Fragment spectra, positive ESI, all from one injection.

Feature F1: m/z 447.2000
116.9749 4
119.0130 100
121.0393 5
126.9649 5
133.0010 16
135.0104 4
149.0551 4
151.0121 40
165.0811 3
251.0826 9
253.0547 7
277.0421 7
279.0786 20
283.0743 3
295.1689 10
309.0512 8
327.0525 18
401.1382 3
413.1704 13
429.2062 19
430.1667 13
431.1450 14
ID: Composition C24H31O8+; not identified further. A better scan would help confirm this. Some main peaks are unassigned, so the spectrum may be mixed. RT 8.8 min.

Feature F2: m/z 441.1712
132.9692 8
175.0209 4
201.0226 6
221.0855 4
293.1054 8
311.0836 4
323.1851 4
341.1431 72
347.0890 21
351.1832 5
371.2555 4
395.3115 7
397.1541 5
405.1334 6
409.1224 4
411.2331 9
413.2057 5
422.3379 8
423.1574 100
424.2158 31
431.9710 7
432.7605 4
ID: Tentative composition C21H29O10+. A better scan would help confirm this. RT 8.8 min.

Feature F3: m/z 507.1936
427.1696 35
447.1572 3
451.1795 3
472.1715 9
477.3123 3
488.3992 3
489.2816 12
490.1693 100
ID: No annotation. RT 8.9 min.

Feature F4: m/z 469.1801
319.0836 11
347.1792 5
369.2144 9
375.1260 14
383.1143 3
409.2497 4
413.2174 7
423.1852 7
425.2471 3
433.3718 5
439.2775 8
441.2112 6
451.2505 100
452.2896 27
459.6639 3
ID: Tentative composition C24H30NaO8+. A better scan would help confirm this. Some main peaks are unassigned, so the spectrum may be mixed. RT 9.0 min.

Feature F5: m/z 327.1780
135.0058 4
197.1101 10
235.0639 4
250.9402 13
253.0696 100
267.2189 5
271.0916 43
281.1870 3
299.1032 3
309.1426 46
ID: Tentative composition C17H27O6+. A better scan would help confirm this. Some main peaks are unassigned, so the spectrum may be mixed. RT 9.1 min.

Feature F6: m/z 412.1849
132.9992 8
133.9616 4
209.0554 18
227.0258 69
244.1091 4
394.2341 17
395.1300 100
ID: Composition C21H31ClNO5+; not identified further. A better scan would help confirm this. Some main peaks are unassigned, so the spectrum may be mixed. RT 9.2 min.

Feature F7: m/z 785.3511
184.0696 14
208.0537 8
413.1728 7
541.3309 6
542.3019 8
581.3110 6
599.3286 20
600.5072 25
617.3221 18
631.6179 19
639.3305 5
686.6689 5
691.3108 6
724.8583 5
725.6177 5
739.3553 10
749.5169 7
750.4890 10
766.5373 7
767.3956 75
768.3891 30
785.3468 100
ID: Tentative composition C36H58NaO17+. A better scan would help confirm this. RT 9.2 min.

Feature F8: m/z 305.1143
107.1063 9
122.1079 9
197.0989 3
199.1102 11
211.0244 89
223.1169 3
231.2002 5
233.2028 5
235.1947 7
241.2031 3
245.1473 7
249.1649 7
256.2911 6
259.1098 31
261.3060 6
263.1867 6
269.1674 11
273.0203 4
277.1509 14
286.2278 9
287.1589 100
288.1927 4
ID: Composition C20H17O3+; not identified further. A better scan would help confirm this. Some main peaks are unassigned, so the spectrum may be mixed. RT 9.3 min.

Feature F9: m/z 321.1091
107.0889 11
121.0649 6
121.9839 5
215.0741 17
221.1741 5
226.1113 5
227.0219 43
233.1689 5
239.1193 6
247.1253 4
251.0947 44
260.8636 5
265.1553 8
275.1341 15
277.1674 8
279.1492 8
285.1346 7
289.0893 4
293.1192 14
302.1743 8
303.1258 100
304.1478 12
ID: Composition C20H17O4+; not identified further. A better scan would help confirm this. Some main peaks are unassigned, so the spectrum may be mixed. RT 9.3 min.

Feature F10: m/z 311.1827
209.1155 53 C12H17O3+
237.1101 100 C13H17O4+ loss of C4H10O
255.1205 17 C13H19O5+ loss of C4H8
293.1721 5 C17H25O4+ loss of H2O
311.1826 3 C17H27O5+ (precursor)
ID: Likely formula C17H26O5 ([M+H]+, ion C17H27O5+). RT 9.4 min.

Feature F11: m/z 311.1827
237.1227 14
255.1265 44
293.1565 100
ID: Tentative composition C17H27O5+. This ion alone may not settle the call. Some main peaks are unassigned, so the spectrum may be mixed. RT 9.4 min.

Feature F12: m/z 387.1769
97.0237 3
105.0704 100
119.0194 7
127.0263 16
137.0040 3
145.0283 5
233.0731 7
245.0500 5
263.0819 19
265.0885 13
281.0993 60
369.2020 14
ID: Tentative composition C22H27O6+. A better scan would help confirm this. RT 9.4 min.

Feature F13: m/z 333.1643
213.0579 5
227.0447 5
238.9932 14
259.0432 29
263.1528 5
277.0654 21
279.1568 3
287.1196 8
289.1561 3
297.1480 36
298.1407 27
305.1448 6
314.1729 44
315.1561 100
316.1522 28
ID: Tentative composition C17H26NaO5+. A better scan would help confirm this. RT 9.4 min.

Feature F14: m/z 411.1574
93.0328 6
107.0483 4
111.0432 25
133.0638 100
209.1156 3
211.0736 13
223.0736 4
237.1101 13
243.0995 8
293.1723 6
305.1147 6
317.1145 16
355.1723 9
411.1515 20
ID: Candidate ion formulas, none certain: C24H27O4S+ (92% of fragment height). Small ions: 111.0432 C6H7O2+, 93.0328 C6H5O+. RT 9.5 min.

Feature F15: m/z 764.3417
101.0224 8 C4H5O3+
113.0588 100 C6H9O2+
133.0636 6 C9H9O+
135.0789 10 C9H11O+
159.0634 13 C7H11O4+
173.0945 49 C12H13O+
175.0587 8 C7H11O5+
184.0718 9
191.1050 8 C12H15O2+
209.1148 7 C12H17O3+
233.0988 6
291.1223 4
305.1501 10 C21H21O2+
309.1330 4
349.1617 6 C19H25O6+
605.5490 7
ID: Likely formula C38H50O15 ([M+NH4]+, ion C38H54NO15+). RT 9.5 min.

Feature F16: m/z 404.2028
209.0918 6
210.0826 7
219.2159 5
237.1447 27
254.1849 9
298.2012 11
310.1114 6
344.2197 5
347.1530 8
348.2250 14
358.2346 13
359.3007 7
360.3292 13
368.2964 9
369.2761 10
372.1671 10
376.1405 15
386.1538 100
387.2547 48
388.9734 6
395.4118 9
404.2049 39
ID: Tentative composition C22H30NO6+. A better scan would help confirm this. Some main peaks are unassigned, so the spectrum may be mixed. RT 9.6 min.

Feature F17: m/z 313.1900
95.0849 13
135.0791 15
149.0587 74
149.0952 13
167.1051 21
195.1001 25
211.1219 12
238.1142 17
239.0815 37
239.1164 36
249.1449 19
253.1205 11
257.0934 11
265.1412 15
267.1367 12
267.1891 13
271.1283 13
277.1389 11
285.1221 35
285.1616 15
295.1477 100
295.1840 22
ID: Small ions: 149.0952 C10H13O+, 95.0849 C7H11+. RT 9.6 min.

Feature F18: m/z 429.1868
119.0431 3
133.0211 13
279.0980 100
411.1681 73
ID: Tentative composition C24H29O7+. A better scan would help confirm this. Some main peaks are unassigned, so the spectrum may be mixed. RT 9.7 min.

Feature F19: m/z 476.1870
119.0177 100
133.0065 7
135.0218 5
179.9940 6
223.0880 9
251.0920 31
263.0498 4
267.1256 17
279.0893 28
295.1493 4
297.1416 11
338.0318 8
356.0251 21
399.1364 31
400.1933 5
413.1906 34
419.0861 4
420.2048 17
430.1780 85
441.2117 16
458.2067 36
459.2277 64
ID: Tentative composition C24H30NO9+. This ion alone may not settle the call. Some main peaks are unassigned, so the spectrum may be mixed. RT 9.7 min.

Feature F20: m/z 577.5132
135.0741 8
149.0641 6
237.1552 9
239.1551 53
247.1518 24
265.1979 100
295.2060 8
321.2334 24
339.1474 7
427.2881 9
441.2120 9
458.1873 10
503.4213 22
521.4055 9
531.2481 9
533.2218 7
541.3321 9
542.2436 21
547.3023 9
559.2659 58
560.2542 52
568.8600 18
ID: Tentative composition C37H69O4+. A better scan would help confirm this. RT 9.7 min.

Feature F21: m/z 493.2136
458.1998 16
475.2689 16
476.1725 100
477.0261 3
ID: Tentative composition C24H33N2O9+. A better scan would help confirm this. Some main peaks are unassigned, so the spectrum may be mixed. RT 9.8 min.

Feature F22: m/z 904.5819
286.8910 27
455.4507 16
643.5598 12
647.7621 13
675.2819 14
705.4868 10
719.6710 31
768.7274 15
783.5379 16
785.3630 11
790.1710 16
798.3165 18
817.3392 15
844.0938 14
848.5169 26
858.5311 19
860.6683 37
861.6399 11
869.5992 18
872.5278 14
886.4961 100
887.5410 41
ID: Tentative composition C47H87NO13P+. This ion alone may not settle the call. Some main peaks are unassigned, so the spectrum may be mixed. RT 9.9 min.

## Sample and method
Organism: Homo sapiens
Acquired on: LTQ Orbitrap Velos
Preparation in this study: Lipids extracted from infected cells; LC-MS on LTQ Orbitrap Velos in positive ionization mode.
Sample: treatment: icSARS-CoV infection; strain: 2B4; method: lipidomics, positive ionization, LTQ Orbitrap Velos; dose: MOI 5; material: cells; time: 24 h post-infection
Dataset: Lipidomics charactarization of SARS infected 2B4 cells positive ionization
Tags: proteomics
